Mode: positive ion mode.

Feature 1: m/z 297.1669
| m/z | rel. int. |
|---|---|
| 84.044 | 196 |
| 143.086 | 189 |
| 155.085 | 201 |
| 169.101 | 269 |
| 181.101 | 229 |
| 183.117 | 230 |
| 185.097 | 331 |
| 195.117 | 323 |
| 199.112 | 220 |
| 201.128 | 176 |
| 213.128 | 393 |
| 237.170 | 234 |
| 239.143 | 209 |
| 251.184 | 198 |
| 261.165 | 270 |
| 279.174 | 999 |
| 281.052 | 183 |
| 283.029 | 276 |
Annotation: Best ion formula, uncertain: C20H23O2+. What was isolated is the M+2 isotope of that ion. The spectrum may be mixed. tR 9.7 min. Energy setting: 32.

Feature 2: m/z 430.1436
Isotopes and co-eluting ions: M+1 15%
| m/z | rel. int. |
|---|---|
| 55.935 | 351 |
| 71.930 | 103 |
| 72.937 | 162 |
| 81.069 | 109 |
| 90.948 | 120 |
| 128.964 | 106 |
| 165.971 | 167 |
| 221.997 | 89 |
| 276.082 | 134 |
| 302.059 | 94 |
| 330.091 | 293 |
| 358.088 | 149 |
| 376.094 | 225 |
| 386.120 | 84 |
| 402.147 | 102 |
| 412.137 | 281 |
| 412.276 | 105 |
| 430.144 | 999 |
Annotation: Probably not a sample metabolite as such: iron adduct ion, FeC14H34N2O7S+. tR 9.7 min. Energy setting: 32.

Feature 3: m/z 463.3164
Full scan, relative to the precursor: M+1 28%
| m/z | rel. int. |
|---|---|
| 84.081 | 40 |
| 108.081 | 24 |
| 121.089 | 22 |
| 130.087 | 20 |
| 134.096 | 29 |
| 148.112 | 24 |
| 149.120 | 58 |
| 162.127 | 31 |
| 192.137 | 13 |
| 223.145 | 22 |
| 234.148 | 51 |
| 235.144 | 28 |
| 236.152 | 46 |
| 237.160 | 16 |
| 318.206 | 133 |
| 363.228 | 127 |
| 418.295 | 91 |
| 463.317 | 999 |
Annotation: Best ion formula, uncertain: C26H43N2O5+. tR 9.7 min. Energy setting: 32.
Assigned peaks: 463.317 = C26H43N2O5+ precursor; 418.295 = C25H40NO4+ (CH3NO lost); 363.228 = C20H31N2O4+; 318.206 = C19H28NO3+; 237.160 = C13H21N2O2+; 236.152 = C13H20N2O2+•; 235.144 = C13H19N2O2+; 234.148 = C14H20NO2+; 223.145 = C12H19N2O2+; 162.127 = C11H16N+; 149.120 = C10H15N+•; 148.112 = C10H14N+; 134.096 = C9H12N+; 130.087 = C6H12NO2+; 121.089 = C8H11N+•; 108.081 = C7H10N+; 84.081 = C5H10N+

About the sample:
Organism or sample type: Homo sapiens
MS platform: Thermo Q Exactive HF-X Orbitrap
Study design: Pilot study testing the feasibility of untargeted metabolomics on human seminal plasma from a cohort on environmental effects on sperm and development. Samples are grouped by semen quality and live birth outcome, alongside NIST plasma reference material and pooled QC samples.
Material: seminal plasma
Clinical group: normal semen quality
Birth outcome: Live birth
Run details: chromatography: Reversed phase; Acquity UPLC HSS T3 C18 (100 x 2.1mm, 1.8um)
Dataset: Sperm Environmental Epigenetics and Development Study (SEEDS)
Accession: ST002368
